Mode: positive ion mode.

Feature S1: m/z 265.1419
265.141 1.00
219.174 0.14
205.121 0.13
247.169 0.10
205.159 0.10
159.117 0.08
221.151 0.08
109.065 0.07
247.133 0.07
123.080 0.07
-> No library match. No confident formula. Neutral losses: CO2 to 221.151, C2H4O2 to 205.121. Small ions: 159.117 C12H15+, 109.065 C7H9O+. RT = 7.1 min

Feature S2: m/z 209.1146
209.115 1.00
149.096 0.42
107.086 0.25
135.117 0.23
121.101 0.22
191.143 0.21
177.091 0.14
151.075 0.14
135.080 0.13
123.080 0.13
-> C10H18NaO3+; most likely C10H18O3 as [M+Na]+. No structure assigned. RT = 7.2 min.
Peak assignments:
- m/z 209.115 C10H18NaO3+ (precursor)
- m/z 149.096 C10H13O+ (loss of H5NaO2)
- m/z 135.117 C10H15+ (loss of H3NaO3)
- m/z 135.080 C9H11O+ (loss of CH7NaO2)
- m/z 107.086 C8H11+ (loss of C2H7NaO3)

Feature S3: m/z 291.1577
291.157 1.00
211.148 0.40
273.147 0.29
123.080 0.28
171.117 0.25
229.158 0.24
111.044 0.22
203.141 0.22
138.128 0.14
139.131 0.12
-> Tentative composition C15H24NaO4+. RT = 7.3 min.
Peak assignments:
- m/z 291.157 C15H24NaO4+ (precursor)
- m/z 203.141 C12H20NaO+ (loss of C3H4O3)
- m/z 171.117 C13H15+ (loss of C2H9NaO4)
- m/z 111.044 C6H7O2+ (loss of C9H17NaO2)

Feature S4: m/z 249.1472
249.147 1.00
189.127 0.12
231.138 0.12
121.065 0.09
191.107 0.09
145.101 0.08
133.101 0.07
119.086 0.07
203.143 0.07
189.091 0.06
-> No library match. No confident formula. Small ions: 145.101 C11H13+, 121.065 C8H9O+, 119.086 C9H11+. RT = 7.3 min

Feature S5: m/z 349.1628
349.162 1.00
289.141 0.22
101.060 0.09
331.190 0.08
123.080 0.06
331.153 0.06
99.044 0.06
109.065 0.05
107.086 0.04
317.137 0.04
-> Tentative composition C17H26NaO6+. RT = 7.4 min.
Peak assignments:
- m/z 349.162 C17H26NaO6+ (precursor)
- m/z 289.141 C15H22NaO4+ (loss of C2H4O2)
- m/z 109.065 C7H9O+
- m/z 107.086 C8H11+
- m/z 101.060 C5H9O2+
- m/z 99.044 C5H7O2+

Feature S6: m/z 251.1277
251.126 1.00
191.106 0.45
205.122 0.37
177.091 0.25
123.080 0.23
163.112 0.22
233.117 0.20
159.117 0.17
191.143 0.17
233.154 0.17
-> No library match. No confident formula. Neutral losses: H2O to 233.117, CH2O2 to 205.122, C2H4O2 to 191.106. Small ions: 163.112 C11H15O+, 159.117 C12H15+. RT = 7.5 min

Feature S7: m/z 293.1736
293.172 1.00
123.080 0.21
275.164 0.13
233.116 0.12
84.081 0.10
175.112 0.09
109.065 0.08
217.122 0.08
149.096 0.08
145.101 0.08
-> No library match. No confident formula. Neutral losses: H2O to 275.164. Small ions: 149.096 C10H13O+, 145.101 C11H13+, 109.065 C7H9O+, 84.081 C5H10N+. RT = 7.5 min

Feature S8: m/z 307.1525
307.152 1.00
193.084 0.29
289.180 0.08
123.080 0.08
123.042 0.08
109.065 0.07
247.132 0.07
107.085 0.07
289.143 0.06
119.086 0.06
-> C15H24NaO5+; most likely C15H24O5 as [M+Na]+. No structure assigned. RT = 7.6 min.
Peak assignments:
- m/z 307.152 C15H24NaO5+ (precursor)
- m/z 247.132 C15H19O3+ (loss of H5NaO2)
- m/z 193.084 C9H14NaO3+ (loss of C6H10O2)
- m/z 123.042 C5H8NaO2+ (loss of C10H16O3)
- m/z 119.086 C9H11+ (loss of C6H13NaO5)
- m/z 109.065 C7H9O+ (loss of C8H15NaO4)
- m/z 107.085 C8H11+

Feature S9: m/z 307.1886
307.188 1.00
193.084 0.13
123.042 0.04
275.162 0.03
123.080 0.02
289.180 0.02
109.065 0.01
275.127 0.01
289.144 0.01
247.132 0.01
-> C16H28NaO4+; most likely C16H28O4 as [M+Na]+. No structure assigned. Another ion of the same compound would help confirm this. RT = 7.6 min.
Peak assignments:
- m/z 307.188 C16H28NaO4+ (precursor)
- m/z 275.162 C15H24NaO3+ (loss of CH4O)
- m/z 193.084 C9H14NaO3+ (loss of C7H14O)
- m/z 123.042 C5H8NaO2+ (loss of C11H20O2)
- m/z 109.065 C7H9O+ (loss of C9H19NaO3)

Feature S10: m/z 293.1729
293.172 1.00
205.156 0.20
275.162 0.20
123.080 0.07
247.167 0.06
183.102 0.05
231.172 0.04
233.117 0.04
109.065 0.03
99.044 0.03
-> C15H26NaO4+; most likely C15H26O4 as [M+Na]+. No structure assigned. This scan alone may not settle the call. RT = 7.6 min.
Peak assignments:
- m/z 293.172 C15H26NaO4+ (precursor)
- m/z 275.162 C15H24NaO3+ (loss of H2O)
- m/z 247.167 C14H24NaO2+ (loss of CH2O2)
- m/z 231.172 C14H24NaO+ (loss of CH2O3)
- m/z 205.156 C12H22NaO+ (loss of C3H4O3)
- m/z 183.102 C10H15O3+ (loss of C5H11NaO)
- m/z 109.065 C7H9O+ (loss of C8H17NaO3)
- m/z 99.044 C5H7O2+ (loss of C10H19NaO2)

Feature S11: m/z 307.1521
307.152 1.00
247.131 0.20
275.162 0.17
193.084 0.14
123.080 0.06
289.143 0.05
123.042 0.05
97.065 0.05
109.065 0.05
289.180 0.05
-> C15H24NaO5+; most likely C15H24O5 as [M+Na]+. No structure assigned. RT = 7.7 min.
Peak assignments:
- m/z 307.152 C15H24NaO5+ (precursor)
- m/z 247.131 C13H20NaO3+ (loss of C2H4O2)
- m/z 193.084 C9H14NaO3+ (loss of C6H10O2)
- m/z 123.042 C5H8NaO2+ (loss of C10H16O3)
- m/z 109.065 C7H9O+ (loss of C8H15NaO4)
- m/z 97.065 C6H9O+

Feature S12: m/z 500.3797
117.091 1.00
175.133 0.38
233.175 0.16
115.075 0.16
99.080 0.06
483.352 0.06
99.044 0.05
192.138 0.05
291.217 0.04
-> Likely PPG (8), CC(O)COC(C)COC(C)COC(C)COC(C)COC(C)COC(C)COC(C)CO (C24H50O9, [M+NH4]+). RT = 7.8 min.
Candidates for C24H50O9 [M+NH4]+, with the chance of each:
- 0.75 PPG (8), CC(O)COC(C)COC(C)COC(C)COC(C)COC(C)COC(C)COC(C)CO
- 0.05 OCCCOCCCOCCCOCCCOCCCOCCCOCCCOCCCO
- 0.04 CC(O)COC(C)COC(C)COC(C)COCC(C)OCC(C)OCC(C)OCC(C)O
- 0.16 none of these
Peak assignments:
- m/z 483.352 C24H51O9+ (loss of NH3)
- m/z 233.175 C12H25O4+
- m/z 192.138 C12H18NO+
- m/z 175.133 C9H19O3+
- m/z 117.091 C6H13O2+
- m/z 115.075 C6H11O2+
- m/z 99.080 C6H11O+
- m/z 99.044 C5H7O2+

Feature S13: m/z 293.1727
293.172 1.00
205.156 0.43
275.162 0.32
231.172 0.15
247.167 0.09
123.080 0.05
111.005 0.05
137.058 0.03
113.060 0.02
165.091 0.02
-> C15H26NaO4+; most likely C15H26O4 as [M+Na]+. No structure assigned. RT = 7.8 min.
Peak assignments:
- m/z 293.172 C15H26NaO4+ (precursor)
- m/z 275.162 C15H24NaO3+ (loss of H2O)
- m/z 247.167 C14H24NaO2+ (loss of CH2O2)
- m/z 231.172 C14H24NaO+ (loss of CH2O3)
- m/z 205.156 C12H22NaO+ (loss of C3H4O3)
- m/z 165.091 C10H13O2+ (loss of C5H13NaO2)
- m/z 137.058 C6H10NaO2+ (loss of C9H16O2)
- m/z 113.060 C6H9O2+ (loss of C9H17NaO2)
- m/z 111.005 C3H4NaO3+ (loss of C12H22O)

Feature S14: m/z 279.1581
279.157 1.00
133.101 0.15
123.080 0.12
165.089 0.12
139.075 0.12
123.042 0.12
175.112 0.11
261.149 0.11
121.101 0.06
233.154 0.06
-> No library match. No confident formula. Small ions: 139.075 C8H11O2+. RT = 7.9 min

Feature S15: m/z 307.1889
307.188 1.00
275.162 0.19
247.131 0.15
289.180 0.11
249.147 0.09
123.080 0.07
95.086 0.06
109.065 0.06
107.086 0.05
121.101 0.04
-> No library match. No confident formula. Neutral losses: CH4O to 275.162. Small ions: 109.065 C7H9O+, 107.086 C8H11+, 95.086 C7H11+. RT = 7.9 min

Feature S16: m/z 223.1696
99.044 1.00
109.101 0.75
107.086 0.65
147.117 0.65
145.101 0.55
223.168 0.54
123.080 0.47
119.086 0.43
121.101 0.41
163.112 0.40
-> C14H23O2+; most likely C14H22O2 as [M+H]+. No structure assigned. RT = 7.9 min.
Peak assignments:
- m/z 223.168 C14H23O2+ (precursor)
- m/z 163.112 C11H15O+ (loss of C3H8O)
- m/z 147.117 C11H15+ (loss of C3H8O2)
- m/z 145.101 C11H13+ (loss of C3H10O2)
- m/z 119.086 C9H11+ (loss of C5H12O2)
- m/z 109.101 C8H13+ (loss of C6H10O2)
- m/z 107.086 C8H11+ (loss of C6H12O2)
- m/z 99.044 C5H7O2+ (loss of C9H16)

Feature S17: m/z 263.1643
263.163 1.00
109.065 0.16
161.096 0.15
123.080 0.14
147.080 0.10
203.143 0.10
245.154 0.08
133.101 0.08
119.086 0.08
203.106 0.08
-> The ion is C16H23O3+. This scan alone may not settle the call. RT = 8.0 min.
Peak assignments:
- m/z 263.163 C16H23O3+ (precursor)
- m/z 245.154 C16H21O2+ (loss of H2O)
- m/z 203.143 C14H19O+ (loss of C2H4O2)
- m/z 203.106 C13H15O2+ (loss of C3H8O)
- m/z 161.096 C11H13O+ (loss of C5H10O2)
- m/z 147.080 C10H11O+ (loss of C6H12O2)
- m/z 119.086 C9H11+ (loss of C7H12O3)
- m/z 109.065 C7H9O+ (loss of C9H14O2)

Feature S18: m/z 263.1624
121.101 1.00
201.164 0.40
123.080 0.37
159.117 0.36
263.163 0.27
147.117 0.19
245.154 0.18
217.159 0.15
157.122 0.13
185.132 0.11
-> Tentative composition C14H24NaO3+. Another ion of the same compound would help confirm this. RT = 8.1 min.
Peak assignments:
- m/z 263.163 C14H24NaO3+ (precursor)
- m/z 185.132 C14H17+ (loss of H7NaO3)
- m/z 159.117 C12H15+ (loss of C2H9NaO3)
- m/z 157.122 C9H17O2+ (loss of C5H7NaO)
- m/z 147.117 C11H15+ (loss of C3H9NaO3)

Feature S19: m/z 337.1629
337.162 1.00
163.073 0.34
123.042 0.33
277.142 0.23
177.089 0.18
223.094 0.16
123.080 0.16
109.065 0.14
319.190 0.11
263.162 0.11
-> C16H26NaO6+; most likely C16H26O6 as [M+Na]+. No structure assigned. RT = 8.1 min.
Peak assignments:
- m/z 337.162 C16H26NaO6+ (precursor)
- m/z 277.142 C14H22NaO4+ (loss of C2H4O2)
- m/z 263.162 C14H24NaO3+ (loss of C2H2O3)
- m/z 223.094 C10H16NaO4+ (loss of C6H10O2)
- m/z 177.089 C9H14NaO2+ (loss of C7H12O4)
- m/z 163.073 C8H12NaO2+ (loss of C8H14O4)
- m/z 123.042 C5H8NaO2+
- m/z 109.065 C7H9O+

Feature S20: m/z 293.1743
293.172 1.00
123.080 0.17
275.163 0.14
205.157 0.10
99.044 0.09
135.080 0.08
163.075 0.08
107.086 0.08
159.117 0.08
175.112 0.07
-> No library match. No confident formula. Neutral losses: H2O to 275.163. Small ions: 159.117 C12H15+, 135.080 C9H11O+, 107.086 C8H11+, 99.044 C5H7O2+. RT = 8.1 min

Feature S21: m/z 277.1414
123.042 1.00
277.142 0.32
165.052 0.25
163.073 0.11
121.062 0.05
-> C14H22NaO4+; most likely C14H22O4 as [M+Na]+. No structure assigned. RT = 8.2 min.
Peak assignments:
- m/z 277.142 C14H22NaO4+ (precursor)
- m/z 165.052 C7H10NaO3+ (loss of C7H12O)
- m/z 163.073 C8H12NaO2+ (loss of C6H10O2)
- m/z 123.042 C5H8NaO2+ (loss of C9H14O2)
- m/z 121.062 C6H10NaO+ (loss of C8H12O3)

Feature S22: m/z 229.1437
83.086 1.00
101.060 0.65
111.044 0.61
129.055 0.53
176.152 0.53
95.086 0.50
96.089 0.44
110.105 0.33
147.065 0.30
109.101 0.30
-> C12H21O4+; most likely C12H20O4 as [M+H]+. No structure assigned. RT = 8.3 min.
Candidates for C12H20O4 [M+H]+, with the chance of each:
- 0.10 1,8-dioxacyclotetradecane-2,7-dione, O=C1CCCCC(=O)OCCCCCCO1
- 0.07 2-pentyl-1,3-dioxonane-4,9-dione, CCCCCC1OC(=O)CCCCC(=O)O1
- 0.83 none of these
Peak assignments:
- m/z 147.065 C6H11O4+ (loss of C6H10)
- m/z 129.055 C6H9O3+ (loss of C6H12O)
- m/z 111.044 C6H7O2+ (loss of C6H14O2)
- m/z 109.101 C8H13+ (loss of C4H8O4)
- m/z 101.060 C5H9O2+ (loss of C7H12O2)
- m/z 95.086 C7H11+ (loss of C5H10O4)
- m/z 83.086 C6H11+ (loss of C6H10O4)

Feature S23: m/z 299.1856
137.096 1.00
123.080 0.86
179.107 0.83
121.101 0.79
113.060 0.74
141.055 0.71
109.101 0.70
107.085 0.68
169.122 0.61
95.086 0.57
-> C16H27O5+; most likely C16H26O5 as [M+H]+. No structure assigned. RT = 8.4 min.
Candidates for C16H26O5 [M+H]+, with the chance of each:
- 0.44 Artemether, COC1OC2OC3(C)CCC4C(C)CCC(C1C)C24OO3
- 0.04 CC(=O)OC1C(C)(C)C(=O)C(C)(C)C(=O)C1(O)CC(C)C
- 0.52 none of these
Peak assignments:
- m/z 179.107 C11H15O2+ (loss of C5H12O3)
- m/z 169.122 C10H17O2+ (loss of C6H10O3)
- m/z 141.055 C7H9O3+ (loss of C9H18O2)
- m/z 137.096 C9H13O+ (loss of C7H14O4)
- m/z 113.060 C6H9O2+ (loss of C10H18O3)
- m/z 109.101 C8H13+ (loss of C8H14O5)
- m/z 107.085 C8H11+ (loss of C8H16O5)
- m/z 95.086 C7H11+

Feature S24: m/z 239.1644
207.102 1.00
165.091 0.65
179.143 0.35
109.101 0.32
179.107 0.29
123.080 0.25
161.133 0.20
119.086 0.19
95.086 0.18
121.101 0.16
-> The ion is C14H23O3+. RT = 8.5 min.
Peak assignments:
- m/z 179.143 C12H19O+ (loss of C2H4O2)
- m/z 179.107 C11H15O2+ (loss of C3H8O)
- m/z 165.091 C10H13O2+ (loss of C4H10O)
- m/z 161.133 C12H17+ (loss of C2H6O3)
- m/z 119.086 C9H11+ (loss of C5H12O3)
- m/z 109.101 C8H13+ (loss of C6H10O3)
- m/z 95.086 C7H11+ (loss of C7H12O3)

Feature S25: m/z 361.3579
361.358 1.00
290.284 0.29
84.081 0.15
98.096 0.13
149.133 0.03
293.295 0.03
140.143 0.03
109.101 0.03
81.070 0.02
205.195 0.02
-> C24H45N2+; most likely C24H44N2 as [M+H]+. No structure assigned. RT = 8.5 min.
Peak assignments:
- m/z 361.358 C24H45N2+ (precursor)
- m/z 293.295 C19H37N2+ (loss of C5H8)
- m/z 290.284 C20H36N+ (loss of C4H9N)
- m/z 205.195 C15H25+ (loss of C9H20N2)
- m/z 149.133 C11H17+
- m/z 140.143 C9H18N+
- m/z 109.101 C8H13+
- m/z 98.096 C6H12N+
- m/z 84.081 C5H10N+
- m/z 81.070 C6H9+

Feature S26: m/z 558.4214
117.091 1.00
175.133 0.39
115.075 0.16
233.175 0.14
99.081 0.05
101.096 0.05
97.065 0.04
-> [M+NH4]+ of C27H56O10; best candidate, uncertain: PPG (9), CC(O)COC(C)COC(C)COC(C)COC(C)COC(C)COC(C)COC(C)COC(C)CO. Likely class: Organooxygen compounds. RT = 8.5 min.
Candidates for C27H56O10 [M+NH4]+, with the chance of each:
- 0.66 PPG (9), CC(O)COC(C)COC(C)COC(C)COC(C)COC(C)COC(C)COC(C)COC(C)CO
- 0.34 none of these
Peak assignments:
- m/z 233.175 C12H25O4+
- m/z 175.133 C9H19O3+
- m/z 117.091 C6H13O2+
- m/z 115.075 C6H11O2+
- m/z 101.096 C6H13O+
- m/z 99.081 C6H11O+
- m/z 97.065 C6H9O+

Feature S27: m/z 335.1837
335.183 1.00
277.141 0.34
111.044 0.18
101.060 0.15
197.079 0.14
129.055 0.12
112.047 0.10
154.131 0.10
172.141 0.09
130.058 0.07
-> C17H28NaO5+; most likely C17H28O5 as [M+Na]+. No structure assigned. This scan alone may not settle the call. RT = 8.5 min.
Peak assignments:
- m/z 335.183 C17H28NaO5+ (precursor)
- m/z 277.141 C14H22NaO4+ (loss of C3H6O)
- m/z 197.079 C8H14NaO4+ (loss of C9H14O)
- m/z 129.055 C6H9O3+
- m/z 111.044 C6H7O2+
- m/z 101.060 C5H9O2+

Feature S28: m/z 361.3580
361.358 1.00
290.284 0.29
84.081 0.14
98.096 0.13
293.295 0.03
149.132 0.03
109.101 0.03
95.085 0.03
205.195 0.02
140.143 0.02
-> C24H45N2+; most likely C24H44N2 as [M+H]+. No structure assigned. RT = 8.7 min.
Peak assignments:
- m/z 361.358 C24H45N2+ (precursor)
- m/z 293.295 C19H37N2+ (loss of C5H8)
- m/z 290.284 C20H36N+ (loss of C4H9N)
- m/z 205.195 C15H25+ (loss of C9H20N2)
- m/z 149.132 C11H17+
- m/z 140.143 C9H18N+
- m/z 109.101 C8H13+
- m/z 98.096 C6H12N+
- m/z 95.085 C7H11+
- m/z 84.081 C5H10N+

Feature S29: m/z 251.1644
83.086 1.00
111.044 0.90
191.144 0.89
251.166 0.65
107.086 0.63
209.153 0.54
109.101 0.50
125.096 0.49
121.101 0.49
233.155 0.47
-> C15H23O3+; most likely C15H22O3 as [M+H]+. No structure assigned. RT = 8.7 min.
Peak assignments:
- m/z 251.166 C15H23O3+ (precursor)
- m/z 209.153 C13H21O2+ (loss of C2H2O)
- m/z 191.144 C13H19O+ (loss of C2H4O2)
- m/z 125.096 C8H13O+ (loss of C7H10O2)
- m/z 111.044 C6H7O2+ (loss of C9H16O)
- m/z 109.101 C8H13+ (loss of C7H10O3)
- m/z 107.086 C8H11+ (loss of C7H12O3)
- m/z 83.086 C6H11+ (loss of C9H12O3)

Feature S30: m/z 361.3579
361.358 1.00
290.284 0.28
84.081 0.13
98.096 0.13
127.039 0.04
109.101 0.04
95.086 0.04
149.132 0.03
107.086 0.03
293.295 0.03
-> C24H45N2+; most likely C24H44N2 as [M+H]+. No structure assigned. RT = 8.8 min.
Peak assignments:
- m/z 361.358 C24H45N2+ (precursor)
- m/z 293.295 C19H37N2+ (loss of C5H8)
- m/z 290.284 C20H36N+ (loss of C4H9N)
- m/z 149.132 C11H17+
- m/z 109.101 C8H13+
- m/z 107.086 C8H11+
- m/z 98.096 C6H12N+
- m/z 95.086 C7H11+
- m/z 84.081 C5H10N+

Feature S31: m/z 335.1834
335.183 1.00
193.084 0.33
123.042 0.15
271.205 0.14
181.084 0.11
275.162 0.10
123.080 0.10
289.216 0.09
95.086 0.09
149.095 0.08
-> C17H28NaO5+; most likely C17H28O5 as [M+Na]+. No structure assigned. RT = 8.9 min.
Peak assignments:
- m/z 335.183 C17H28NaO5+ (precursor)
- m/z 275.162 C15H24NaO3+ (loss of C2H4O2)
- m/z 193.084 C9H14NaO3+ (loss of C8H14O2)
- m/z 181.084 C8H14NaO3+ (loss of C9H14O2)
- m/z 123.042 C5H8NaO2+
- m/z 95.086 C7H11+

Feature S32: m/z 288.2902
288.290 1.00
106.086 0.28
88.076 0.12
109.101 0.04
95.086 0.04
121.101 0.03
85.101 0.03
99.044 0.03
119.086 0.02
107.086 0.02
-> Tentative composition C17H38NO2+. RT = 9.0 min.
Candidates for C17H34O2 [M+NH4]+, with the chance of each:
- 0.30 Methyl hexadecanoate, CCCCCCCCCCCCCCCC(=O)OC
- 0.12 FA 17:0, CCCCCCCCCCCCCCCCC(=O)O
- 0.58 none of these
Peak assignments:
- m/z 288.290 C17H38NO2+ (precursor)
- m/z 109.101 C8H13+ (loss of C9H25NO2)
- m/z 107.086 C8H11+ (loss of C9H27NO2)
- m/z 106.086 C4H12NO2+ (loss of C13H26)
- m/z 95.086 C7H11+ (loss of C10H27NO2)
- m/z 88.076 C4H10NO+
- m/z 85.101 C6H13+

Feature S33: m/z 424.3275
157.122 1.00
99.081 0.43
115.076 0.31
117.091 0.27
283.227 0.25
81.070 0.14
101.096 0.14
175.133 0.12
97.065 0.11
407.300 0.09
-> [M+NH4]+ of C21H42O7; a weak lead is C=CCOCC(C)OCC(C)OCC(C)OCC(C)OCC(C)OCC(C)O or something close to it. Likely class: Organooxygen compounds. RT = 9.3 min.
Candidates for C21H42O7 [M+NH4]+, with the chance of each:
- 0.41 C=CCOCC(C)OCC(C)OCC(C)OCC(C)OCC(C)OCC(C)O
- 0.59 none of these
Peak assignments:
- m/z 407.300 C21H43O7+ (loss of NH3)
- m/z 175.133 C9H19O3+
- m/z 157.122 C9H17O2+
- m/z 117.091 C6H13O2+
- m/z 115.076 C6H11O2+
- m/z 101.096 C6H13O+
- m/z 99.081 C6H11O+
- m/z 97.065 C6H9O+
- m/z 81.070 C6H9+

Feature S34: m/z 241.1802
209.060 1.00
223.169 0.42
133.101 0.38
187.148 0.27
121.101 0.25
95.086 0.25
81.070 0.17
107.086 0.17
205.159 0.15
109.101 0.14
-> The ion is C14H25O3+. RT = 9.3 min.
Peak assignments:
- m/z 223.169 C14H23O2+ (loss of H2O)
- m/z 205.159 C14H21O+ (loss of 2 H2O)
- m/z 187.148 C14H19+ (loss of 3 H2O)
- m/z 109.101 C8H13+ (loss of C6H12O3)
- m/z 107.086 C8H11+ (loss of C6H14O3)
- m/z 95.086 C7H11+ (loss of C7H14O3)
- m/z 81.070 C6H9+ (loss of C8H16O3)

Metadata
Source given for the study: environmental samples
MS platform: Q Exactive
Preparation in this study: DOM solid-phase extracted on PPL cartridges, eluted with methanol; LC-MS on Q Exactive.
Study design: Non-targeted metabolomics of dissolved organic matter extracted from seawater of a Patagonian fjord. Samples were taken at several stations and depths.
Setting: water depth 18 m
Extract: PPL solid-phase extraction, methanol
Material: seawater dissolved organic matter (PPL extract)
Project: DOM - Patagonia Fjord
